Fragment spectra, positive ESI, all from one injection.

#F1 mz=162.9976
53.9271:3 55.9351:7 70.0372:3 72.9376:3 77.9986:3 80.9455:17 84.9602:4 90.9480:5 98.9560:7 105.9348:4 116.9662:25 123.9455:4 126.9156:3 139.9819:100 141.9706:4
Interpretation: Likely inorganic or metal-containing ion. tR 0.1 min.

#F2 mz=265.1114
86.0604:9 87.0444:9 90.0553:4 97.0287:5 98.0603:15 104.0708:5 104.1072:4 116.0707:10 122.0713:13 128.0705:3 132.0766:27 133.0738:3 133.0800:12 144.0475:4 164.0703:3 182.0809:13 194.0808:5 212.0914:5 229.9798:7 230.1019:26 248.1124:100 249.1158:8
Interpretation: Ion formula probably C12H17N4OS+. This spectrum alone may not be enough to confirm it. Some main peaks are unassigned, so the spectrum may be mixed. tR 0.2 min.

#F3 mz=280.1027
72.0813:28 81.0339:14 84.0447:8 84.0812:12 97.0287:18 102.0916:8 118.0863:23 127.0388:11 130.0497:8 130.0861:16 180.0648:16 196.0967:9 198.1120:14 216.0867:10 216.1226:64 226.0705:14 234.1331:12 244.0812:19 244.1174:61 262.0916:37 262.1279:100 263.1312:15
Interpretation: Ion formula probably C10H18NO8+. This scan alone may not settle the call. tR 0.3 min.

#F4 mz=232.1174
69.0705:3 72.0813:8[C4H10N+] 86.0968:100[C5H12N+] 87.0557:5 87.1002:3 88.0397:4 114.0550:2 118.0863:7[C5H12NO2+] 120.0656:6[C4H10NO3+] 127.0865:7 130.0498:2 152.0704:17[C8H10NO2+] 173.0918:6 186.1122:5[C9H16NO3+] 186.1231:2 187.1075:4 198.0757:11[C9H12NO4+] 215.1022:4 215.1387:3 232.1174:2[C10H18NO5+ precursor]
Interpretation: Ion C10H18NO5+, likely [M+H]+ of C10H17NO5; structure open. Class: Carboxylic acids and derivatives. tR 0.3 min.

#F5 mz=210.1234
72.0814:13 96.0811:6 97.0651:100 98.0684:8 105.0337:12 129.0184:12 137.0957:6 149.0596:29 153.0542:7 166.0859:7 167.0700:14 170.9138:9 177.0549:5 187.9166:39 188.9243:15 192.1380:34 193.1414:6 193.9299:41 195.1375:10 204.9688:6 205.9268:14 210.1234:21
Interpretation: Ion formula probably C10H16N3O2+. tR 0.4 min.

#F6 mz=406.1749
83.0608:36[C4H7N2+] 84.0449:100[C4H6NO+] 101.0713:23[C4H9N2O+] 104.0531:32[C4H10NS+] 128.0819:59[C5H10N3O+] 129.0658:88[C5H9N2O2+] 133.0318:18[C5H9O2S+] 146.0926:24[C5H12N3O2+] 150.0581:97[C5H12NO2S+] 167.0701:92[C9H11O3+] 167.0815:23[C8H11N2O2+] 195.0762:13[C9H11N2O3+] 211.1188:33[C9H15N4O2+] 212.1030:24[C9H14N3O3+] 213.0871:13[C9H13N2O4+] 239.1135:42[C10H15N4O3+] 240.0976:86[C10H14N3O4+] 257.1248:12[C10H17N4O4+] 260.1064:14[C10H18N3O3S+] 261.0898:29[C10H17N2O4S+] 388.1645:50[C15H26N5O5S+] 389.1683:14
Interpretation: [M+H]+ of C15H27N5O6S; a weak lead is Gln-Gln-Met, CSCCC(NC(=O)C(CCC(N)=O)NC(=O)C(N)CCC(N)=O)C(=O)O or something close to it. Class: Polypeptides. tR 0.4 min.
Ranked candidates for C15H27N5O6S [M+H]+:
  Gln-Gln-Met, CSCCC(NC(=O)C(CCC(N)=O)NC(=O)C(N)CCC(N)=O)C(=O)O (52%)
  something else (48%)

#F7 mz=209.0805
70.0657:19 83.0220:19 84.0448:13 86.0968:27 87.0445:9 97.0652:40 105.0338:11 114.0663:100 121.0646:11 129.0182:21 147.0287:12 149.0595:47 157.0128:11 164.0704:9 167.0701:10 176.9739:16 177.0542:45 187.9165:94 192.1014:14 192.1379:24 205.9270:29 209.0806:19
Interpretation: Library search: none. No confident formula. Neutral losses: CH4O to 177.0542, C2H2O to 167.0701, C2H4O2 to 149.0595. Small ions: 129.0182 C5H5O4+, 121.0646 C8H9O+, 114.0663 C4H8N3O+, 97.0652 C6H9O+, 87.0445 C4H7O2+, 84.0448 C4H6NO+. tR 0.5 min.

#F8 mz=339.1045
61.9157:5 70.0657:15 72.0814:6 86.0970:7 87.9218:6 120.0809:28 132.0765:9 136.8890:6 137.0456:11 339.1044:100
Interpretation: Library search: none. No confident formula. Small ions: 137.0456 C5H5N4O+, 120.0809 C8H10N+. Possible markers: 120.0809 (phenylalanine immonium). tR 0.6 min.

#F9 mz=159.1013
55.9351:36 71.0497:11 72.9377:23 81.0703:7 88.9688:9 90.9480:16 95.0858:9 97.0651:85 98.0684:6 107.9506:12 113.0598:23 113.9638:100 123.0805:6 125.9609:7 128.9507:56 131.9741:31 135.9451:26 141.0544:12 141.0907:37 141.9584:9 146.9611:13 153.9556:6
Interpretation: Ion C8H15O3+, likely [M+H]+ of C8H14O3; structure open. Some main peaks are unassigned, so the spectrum may be mixed. tR 0.7 min.

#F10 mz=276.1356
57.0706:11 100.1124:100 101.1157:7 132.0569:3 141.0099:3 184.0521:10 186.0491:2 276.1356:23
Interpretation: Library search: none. Formula candidates: C12H23NO4P+ (60% of fragment height). Small ions: 100.1124 C6H14N+. tR 0.9 min.

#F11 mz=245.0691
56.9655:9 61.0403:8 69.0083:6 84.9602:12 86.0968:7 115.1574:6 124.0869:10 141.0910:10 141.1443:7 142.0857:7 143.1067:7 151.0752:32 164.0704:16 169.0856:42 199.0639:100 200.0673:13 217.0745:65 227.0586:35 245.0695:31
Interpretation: Likely metal adduct ion. This scan alone may not settle the call. tR 0.9 min.

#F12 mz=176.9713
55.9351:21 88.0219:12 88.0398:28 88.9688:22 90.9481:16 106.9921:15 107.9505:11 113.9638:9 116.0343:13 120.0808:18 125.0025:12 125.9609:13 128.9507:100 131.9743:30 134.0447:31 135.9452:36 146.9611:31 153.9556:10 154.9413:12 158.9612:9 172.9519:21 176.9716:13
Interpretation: Likely inorganic or metal-containing ion. tR 0.9 min.

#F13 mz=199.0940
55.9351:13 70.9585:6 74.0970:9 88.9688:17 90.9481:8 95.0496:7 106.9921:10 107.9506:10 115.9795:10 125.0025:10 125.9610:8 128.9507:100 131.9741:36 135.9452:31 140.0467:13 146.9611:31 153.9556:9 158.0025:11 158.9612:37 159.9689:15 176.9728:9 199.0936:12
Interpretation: Ion formula probably C8H16NaO4+. Another ion of the same compound would help confirm this. Some main peaks are unassigned, so the spectrum may be mixed. tR 1.1 min.

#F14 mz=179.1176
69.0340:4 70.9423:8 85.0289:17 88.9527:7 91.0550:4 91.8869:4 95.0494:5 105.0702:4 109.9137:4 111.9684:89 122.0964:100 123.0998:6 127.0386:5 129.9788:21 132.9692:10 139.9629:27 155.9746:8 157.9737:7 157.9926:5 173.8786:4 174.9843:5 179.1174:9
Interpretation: Composition C10H15N2O+; not identified further. Some main peaks are unassigned, so the spectrum may be mixed. tR 1.1 min.

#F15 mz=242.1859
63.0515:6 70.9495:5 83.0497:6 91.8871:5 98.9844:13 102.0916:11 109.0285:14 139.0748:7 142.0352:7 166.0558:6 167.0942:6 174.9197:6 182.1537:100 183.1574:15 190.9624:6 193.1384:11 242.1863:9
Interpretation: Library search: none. Formula candidates: C12H24N3O2+ (37% of fragment height). Small ions: 102.0916 C5H12NO+. tR 1.1 min.

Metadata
Source: Homo sapiens
Mass spectrometer: Q Exactive
Study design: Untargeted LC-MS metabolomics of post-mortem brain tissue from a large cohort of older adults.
Material: brain tissue
Dataset: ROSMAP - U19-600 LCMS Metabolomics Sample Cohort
Tags: brain
